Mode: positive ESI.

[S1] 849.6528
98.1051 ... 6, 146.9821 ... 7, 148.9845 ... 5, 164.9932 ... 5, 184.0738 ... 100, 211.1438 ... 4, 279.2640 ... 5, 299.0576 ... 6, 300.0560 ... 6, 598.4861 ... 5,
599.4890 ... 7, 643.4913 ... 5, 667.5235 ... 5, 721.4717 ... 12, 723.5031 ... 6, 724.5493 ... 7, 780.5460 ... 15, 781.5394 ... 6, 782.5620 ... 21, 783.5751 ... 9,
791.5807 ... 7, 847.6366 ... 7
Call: Likely the lipid PC O-42:6 (C50H90NO7P, [M+H]+). What was isolated is the M+1 isotope of that ion. Confidence 0.74. Retention time: 716 s.

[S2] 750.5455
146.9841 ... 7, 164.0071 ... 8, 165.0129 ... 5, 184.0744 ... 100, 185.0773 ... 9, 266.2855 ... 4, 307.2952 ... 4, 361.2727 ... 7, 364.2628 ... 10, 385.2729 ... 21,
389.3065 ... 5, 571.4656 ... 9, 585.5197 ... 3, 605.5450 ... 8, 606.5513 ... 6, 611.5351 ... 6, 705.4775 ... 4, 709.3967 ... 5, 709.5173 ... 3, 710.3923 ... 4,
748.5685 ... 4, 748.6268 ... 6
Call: Tentatively palmitoyl monothiophosphatidylcholine, CCCCCCCCCCCCCCCC(=O)OCC(COP(=O)([O-])OCC[N+](C)(C)C)SC(=O)CCCCCCCCCCCCCCC or a related isomer (C40H80NO7PS, [M+H]+). Confidence 0.58. Retention time: 719 s.
Structure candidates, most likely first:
palmitoyl monothiophosphatidylcholine, CCCCCCCCCCCCCCCC(=O)OCC(COP(=O)([O-])OCC[N+](C)(C)C)SC(=O)CCCCCCCCCCCCCCC as [M+H]+ (0.42)
palmitoyl monothiophosphatidylcholine, CCCCCCCCCCCCCCCC(=O)OCC(COP(=O)(O)OCC[N+](C)(C)C)SC(=O)CCCCCCCCCCCCCCC as [M]+ (0.15)
none of these (0.43)

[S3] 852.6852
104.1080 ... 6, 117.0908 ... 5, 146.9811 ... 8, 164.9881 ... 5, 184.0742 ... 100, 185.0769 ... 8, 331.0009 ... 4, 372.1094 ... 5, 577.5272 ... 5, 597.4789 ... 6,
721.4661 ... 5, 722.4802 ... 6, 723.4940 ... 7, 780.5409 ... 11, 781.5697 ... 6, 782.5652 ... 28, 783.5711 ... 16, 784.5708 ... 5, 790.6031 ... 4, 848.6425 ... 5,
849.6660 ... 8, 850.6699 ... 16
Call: Tentatively the lipid PC O-42:4 (C50H94NO7P, [M+H]+). Confidence 0.58. Retention time: 719 s.

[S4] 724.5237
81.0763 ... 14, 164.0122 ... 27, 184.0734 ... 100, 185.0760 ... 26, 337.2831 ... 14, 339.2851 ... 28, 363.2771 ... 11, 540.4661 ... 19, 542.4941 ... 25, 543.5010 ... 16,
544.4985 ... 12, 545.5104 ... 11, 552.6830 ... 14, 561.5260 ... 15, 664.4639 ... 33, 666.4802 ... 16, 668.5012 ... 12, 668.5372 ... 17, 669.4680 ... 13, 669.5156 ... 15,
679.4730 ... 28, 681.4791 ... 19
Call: Ion C41H75NO7P+, likely [M+H]+ of C41H74NO7P; structure open. This scan alone may not settle the call. Confidence 0.84. Retention time: 720 s.

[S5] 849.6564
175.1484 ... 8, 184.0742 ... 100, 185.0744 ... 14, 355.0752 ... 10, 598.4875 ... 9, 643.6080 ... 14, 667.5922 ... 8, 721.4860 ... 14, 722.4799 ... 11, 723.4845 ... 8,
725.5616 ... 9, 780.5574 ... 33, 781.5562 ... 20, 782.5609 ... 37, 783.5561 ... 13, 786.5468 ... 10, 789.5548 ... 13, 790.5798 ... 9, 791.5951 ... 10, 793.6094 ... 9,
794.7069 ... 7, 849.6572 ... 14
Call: Ion formula probably C50H91NO7P+. What was isolated is the M+1 isotope of that ion. Retention time: 720 s.

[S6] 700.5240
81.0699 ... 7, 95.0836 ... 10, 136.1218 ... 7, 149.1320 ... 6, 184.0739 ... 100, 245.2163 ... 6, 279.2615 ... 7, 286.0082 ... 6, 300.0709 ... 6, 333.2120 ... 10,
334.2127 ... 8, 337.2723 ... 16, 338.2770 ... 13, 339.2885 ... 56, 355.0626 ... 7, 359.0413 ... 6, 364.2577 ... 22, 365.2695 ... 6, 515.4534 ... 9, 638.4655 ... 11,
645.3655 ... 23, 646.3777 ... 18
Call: Assigned ions: 339.2885 C21H39O3+, 337.2723 C21H37O3+, 149.1320 C11H17+, 81.0699 C6H9+. Ion formula probably C37H76NNaO7P+. Retention time: 722 s.

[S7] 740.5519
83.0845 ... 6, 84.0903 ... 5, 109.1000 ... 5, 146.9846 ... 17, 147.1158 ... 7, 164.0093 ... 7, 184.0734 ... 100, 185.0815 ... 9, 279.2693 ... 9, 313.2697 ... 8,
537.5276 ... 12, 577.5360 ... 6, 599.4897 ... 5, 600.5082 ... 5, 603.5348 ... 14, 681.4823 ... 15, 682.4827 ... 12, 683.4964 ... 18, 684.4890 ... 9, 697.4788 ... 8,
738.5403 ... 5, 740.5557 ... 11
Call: Ion formula probably C40H80NNaO7P+. This scan alone may not settle the call. Confidence 0.80. Retention time: 723 s.

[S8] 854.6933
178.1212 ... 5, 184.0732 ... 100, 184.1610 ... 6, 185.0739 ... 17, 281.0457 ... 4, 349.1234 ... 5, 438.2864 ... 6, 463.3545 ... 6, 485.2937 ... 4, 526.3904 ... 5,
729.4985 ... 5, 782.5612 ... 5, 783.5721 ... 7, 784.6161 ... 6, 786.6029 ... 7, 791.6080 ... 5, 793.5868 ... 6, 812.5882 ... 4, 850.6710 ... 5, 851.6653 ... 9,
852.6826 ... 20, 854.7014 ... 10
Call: Likely the lipid PC O-42:4 (C50H94NO7P, [M+H]+). What was isolated is the M+2 isotope of that ion. Confidence 0.84. Retention time: 723 s.

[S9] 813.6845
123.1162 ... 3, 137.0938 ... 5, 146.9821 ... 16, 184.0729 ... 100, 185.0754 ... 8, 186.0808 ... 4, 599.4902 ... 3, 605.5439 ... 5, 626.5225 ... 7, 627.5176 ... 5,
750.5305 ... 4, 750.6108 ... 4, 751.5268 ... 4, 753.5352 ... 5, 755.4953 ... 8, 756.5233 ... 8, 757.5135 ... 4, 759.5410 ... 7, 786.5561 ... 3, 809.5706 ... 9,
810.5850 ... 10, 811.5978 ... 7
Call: Likely the lipid SM 42:2;O2 (C47H93N2O6P, [M+H]+). Confidence 0.75. Retention time: 727 s.

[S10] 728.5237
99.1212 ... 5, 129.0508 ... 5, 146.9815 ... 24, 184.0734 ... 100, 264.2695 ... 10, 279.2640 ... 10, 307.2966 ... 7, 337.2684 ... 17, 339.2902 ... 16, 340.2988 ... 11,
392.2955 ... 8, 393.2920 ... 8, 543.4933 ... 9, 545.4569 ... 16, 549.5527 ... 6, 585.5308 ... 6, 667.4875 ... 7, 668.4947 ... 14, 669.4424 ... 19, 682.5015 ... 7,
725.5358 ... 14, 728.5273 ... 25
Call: Tentatively the lipid PC 32:3 (C40H74NO8P, [M+H]+). This scan alone may not settle the call. Confidence 0.69. Retention time: 730 s.

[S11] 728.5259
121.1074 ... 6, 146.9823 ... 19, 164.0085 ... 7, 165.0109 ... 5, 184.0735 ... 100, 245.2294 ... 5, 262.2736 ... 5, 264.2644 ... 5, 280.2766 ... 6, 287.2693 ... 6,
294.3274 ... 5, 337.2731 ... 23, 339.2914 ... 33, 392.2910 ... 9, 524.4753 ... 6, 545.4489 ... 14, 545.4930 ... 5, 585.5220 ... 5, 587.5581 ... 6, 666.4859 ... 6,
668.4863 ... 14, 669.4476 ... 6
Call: Assigned ions: 392.2910 C20H43NO4P+, 337.2731 C21H37O3+. Ion C40H75NO8P+, likely [M+H]+ of C40H74NO8P; structure open. Class: Glycerophospholipids. Confidence 0.83. Retention time: 731 s.

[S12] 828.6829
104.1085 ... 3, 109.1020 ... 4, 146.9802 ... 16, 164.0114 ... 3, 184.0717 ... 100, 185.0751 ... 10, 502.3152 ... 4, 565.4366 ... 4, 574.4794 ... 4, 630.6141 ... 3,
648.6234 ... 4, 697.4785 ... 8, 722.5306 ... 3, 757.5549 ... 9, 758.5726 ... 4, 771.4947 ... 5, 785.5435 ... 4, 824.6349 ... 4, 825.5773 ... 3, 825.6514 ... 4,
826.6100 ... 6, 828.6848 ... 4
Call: Ion formula probably C48H95NO7P+. Confidence 0.75. Retention time: 732 s.

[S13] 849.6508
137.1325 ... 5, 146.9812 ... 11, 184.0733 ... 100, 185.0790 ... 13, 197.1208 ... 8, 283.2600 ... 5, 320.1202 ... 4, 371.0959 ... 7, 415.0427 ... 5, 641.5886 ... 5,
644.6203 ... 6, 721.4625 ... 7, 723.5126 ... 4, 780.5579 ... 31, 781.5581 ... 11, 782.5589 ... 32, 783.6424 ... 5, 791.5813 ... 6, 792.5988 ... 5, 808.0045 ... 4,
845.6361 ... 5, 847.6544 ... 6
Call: Likely the lipid PC O-42:6 (C50H90NO7P, [M+H]+). What was isolated is the M+1 isotope of that ion. Confidence 0.84. Retention time: 733 s.

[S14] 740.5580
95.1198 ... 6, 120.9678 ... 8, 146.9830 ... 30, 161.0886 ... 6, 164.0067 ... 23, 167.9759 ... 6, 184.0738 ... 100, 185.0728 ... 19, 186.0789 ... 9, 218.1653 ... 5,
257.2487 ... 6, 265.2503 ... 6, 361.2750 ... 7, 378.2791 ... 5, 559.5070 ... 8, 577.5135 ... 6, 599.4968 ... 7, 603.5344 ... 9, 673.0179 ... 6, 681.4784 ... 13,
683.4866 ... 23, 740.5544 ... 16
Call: The ion is C42H79NO7P+. Retention time: 736 s.

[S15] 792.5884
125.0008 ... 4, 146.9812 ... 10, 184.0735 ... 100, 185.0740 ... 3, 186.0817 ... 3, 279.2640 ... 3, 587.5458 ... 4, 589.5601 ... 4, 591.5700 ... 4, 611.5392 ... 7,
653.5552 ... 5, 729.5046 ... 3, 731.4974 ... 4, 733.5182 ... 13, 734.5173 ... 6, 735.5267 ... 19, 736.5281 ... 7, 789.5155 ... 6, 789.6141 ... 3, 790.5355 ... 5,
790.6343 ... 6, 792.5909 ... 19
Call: Peaks explained: 735.5267 C43H76O7P+, 611.5392 C41H71O3+, 591.5700 C39H75O3+. Likely the lipid PC O-38:6 (C46H82NO7P, [M+H]+). Confidence 0.76. Retention time: 737 s.

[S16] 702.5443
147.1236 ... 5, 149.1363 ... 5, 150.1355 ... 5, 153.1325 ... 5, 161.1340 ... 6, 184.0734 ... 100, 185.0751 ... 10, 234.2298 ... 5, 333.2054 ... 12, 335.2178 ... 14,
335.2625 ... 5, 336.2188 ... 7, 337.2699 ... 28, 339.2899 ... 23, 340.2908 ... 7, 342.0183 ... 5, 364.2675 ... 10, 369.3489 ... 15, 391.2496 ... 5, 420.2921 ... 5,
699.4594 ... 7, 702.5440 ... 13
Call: Main product ions: 369.3489 C27H45+, 333.2054 C20H29O4+. Ion formula probably C39H77NO7P+. Class: Glycerophospholipids. Confidence 0.58. Retention time: 737 s.

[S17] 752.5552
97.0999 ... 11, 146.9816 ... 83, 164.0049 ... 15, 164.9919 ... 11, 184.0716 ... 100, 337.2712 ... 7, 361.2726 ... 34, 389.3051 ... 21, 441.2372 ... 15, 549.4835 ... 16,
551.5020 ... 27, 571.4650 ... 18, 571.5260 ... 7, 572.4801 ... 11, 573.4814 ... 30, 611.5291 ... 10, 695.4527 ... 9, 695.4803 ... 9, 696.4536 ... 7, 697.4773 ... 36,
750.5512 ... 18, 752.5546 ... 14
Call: The ion is C43H79NO7P+. This scan alone may not settle the call. Retention time: 738 s.

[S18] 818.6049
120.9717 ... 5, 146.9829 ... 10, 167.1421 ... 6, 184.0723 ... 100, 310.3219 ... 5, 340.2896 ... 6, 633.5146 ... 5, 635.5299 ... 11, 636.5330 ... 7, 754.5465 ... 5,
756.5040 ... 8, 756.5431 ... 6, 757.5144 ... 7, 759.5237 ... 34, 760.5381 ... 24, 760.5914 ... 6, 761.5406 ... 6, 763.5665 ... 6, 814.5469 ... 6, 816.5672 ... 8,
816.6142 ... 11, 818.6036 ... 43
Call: Ion C48H85NO7P+, likely [M+H]+ of C48H84NO7P; structure open. Confidence 0.81. Retention time: 738 s.

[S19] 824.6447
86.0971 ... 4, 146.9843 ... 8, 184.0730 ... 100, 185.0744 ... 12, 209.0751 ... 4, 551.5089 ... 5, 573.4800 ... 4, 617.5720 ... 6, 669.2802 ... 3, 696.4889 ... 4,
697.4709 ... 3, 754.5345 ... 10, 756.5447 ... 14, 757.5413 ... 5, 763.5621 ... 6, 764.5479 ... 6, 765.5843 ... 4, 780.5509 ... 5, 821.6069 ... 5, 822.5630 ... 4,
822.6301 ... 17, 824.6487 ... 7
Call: Tentatively the lipid PC O-40:5 (C48H88NO7P, [M+H]+). What was isolated is the M+2 isotope of that ion. Confidence 0.67. Retention time: 739 s.

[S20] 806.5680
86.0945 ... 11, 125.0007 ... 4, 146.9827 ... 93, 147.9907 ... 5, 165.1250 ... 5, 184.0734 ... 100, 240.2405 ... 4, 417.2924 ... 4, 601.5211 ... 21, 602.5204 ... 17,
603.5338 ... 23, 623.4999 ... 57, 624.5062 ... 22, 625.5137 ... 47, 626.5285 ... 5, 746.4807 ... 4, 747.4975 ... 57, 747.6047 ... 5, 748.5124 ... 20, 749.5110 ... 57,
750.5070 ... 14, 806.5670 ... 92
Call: Tentatively the lipid PC 38:6 (C46H80NO8P, [M+H]+). Confidence 0.61. Retention time: 741 s.

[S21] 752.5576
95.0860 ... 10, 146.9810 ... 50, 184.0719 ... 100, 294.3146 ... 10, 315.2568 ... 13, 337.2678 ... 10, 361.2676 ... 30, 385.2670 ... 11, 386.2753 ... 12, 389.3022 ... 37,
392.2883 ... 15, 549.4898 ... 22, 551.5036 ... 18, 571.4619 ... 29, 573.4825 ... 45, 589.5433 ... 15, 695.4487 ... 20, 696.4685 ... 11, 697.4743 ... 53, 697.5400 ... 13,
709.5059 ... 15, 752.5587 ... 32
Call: Ion formula probably C43H79NO7P+. This scan alone may not settle the call. Retention time: 743 s.

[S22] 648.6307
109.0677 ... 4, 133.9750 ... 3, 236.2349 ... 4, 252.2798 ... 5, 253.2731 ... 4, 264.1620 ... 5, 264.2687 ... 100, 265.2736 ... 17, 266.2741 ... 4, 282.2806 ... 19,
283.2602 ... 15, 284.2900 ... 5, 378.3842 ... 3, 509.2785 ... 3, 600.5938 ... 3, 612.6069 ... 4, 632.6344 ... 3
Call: Ion C42H82NO3+, likely [M+H]+ of C42H81NO3; structure open. This scan alone may not settle the call. Confidence 0.90. Retention time: 743 s.

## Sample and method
Species: Homo sapiens
MS platform: maXis
Clinical group: cystic fibrosis
Extract: ethyl acetate and methanol
Method: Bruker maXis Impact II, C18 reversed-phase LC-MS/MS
Material: sputum
Study: Longitudinal CF Sputum Samples
Tags: Cystic Fibrosis
